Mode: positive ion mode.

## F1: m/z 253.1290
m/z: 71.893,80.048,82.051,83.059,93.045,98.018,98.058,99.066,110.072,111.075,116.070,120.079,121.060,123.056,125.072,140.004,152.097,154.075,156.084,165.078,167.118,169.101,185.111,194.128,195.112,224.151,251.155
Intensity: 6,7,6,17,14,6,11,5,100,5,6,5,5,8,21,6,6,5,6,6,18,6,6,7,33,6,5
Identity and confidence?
Ion formula probably C11H17N4O3+. This ion alone may not settle the call. It comes off at 22 s.
Fragment ions: 195.112 = C10H15N2O2+; 194.128 = C10H16N3O+; 167.118 = C9H15N2O+; 165.078 = C7H9N4O+; 123.056 = C6H7N2O+; 121.060 = C3H9N2O3+; 120.079 = C8H10N+; 116.070 = C5H10NO2+; 110.072 = C5H8N3+; 93.045 = C5H5N2+; 83.059 = C4H7N2+; 80.048 = C5H6N+

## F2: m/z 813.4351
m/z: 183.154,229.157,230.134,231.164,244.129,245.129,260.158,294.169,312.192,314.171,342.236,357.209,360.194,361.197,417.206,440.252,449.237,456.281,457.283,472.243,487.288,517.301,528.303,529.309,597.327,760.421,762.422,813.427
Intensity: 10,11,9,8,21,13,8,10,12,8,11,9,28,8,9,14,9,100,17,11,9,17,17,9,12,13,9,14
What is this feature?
Ion formula probably C36H61N8O13+. This scan alone may not settle the call. It comes off at 201 s.
Fragment ions: 813.427 = C36H61N8O13+ (precursor); 230.134 = C7H16N7O2+; 229.157 = C16H21O+

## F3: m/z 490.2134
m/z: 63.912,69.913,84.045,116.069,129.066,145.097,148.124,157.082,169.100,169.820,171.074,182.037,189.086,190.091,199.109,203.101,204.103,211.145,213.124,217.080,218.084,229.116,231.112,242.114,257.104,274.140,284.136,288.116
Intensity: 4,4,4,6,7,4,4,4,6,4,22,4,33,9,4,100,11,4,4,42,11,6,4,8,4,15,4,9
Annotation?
Ion formula probably C19H32N5O10+. It comes off at 47 s.
Fragment ions: 274.140 = C11H20N3O5+; 257.104 = C13H13N4O2+; 242.114 = C10H16N3O4+; 231.112 = C13H15N2O2+; 229.116 = C10H17N2O4+; 217.080 = C8H13N2O5+; 213.124 = C10H17N2O3+; 211.145 = C11H19N2O2+; 203.101 = C8H15N2O4+; 189.086 = C7H13N2O4+; 169.100 = C13H13+; 145.097 = C6H13N2O2+; 129.066 = C5H9N2O2+; 84.045 = C4H6NO+

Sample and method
Source given for the study: Homo sapiens
Instrument: maXis
Study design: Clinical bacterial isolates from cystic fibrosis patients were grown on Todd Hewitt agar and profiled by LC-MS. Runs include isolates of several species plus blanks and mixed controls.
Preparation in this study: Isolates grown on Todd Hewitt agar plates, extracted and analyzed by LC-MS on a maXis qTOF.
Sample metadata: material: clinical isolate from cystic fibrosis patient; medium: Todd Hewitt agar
Dataset: CF Strains Todd Hewitt Agar
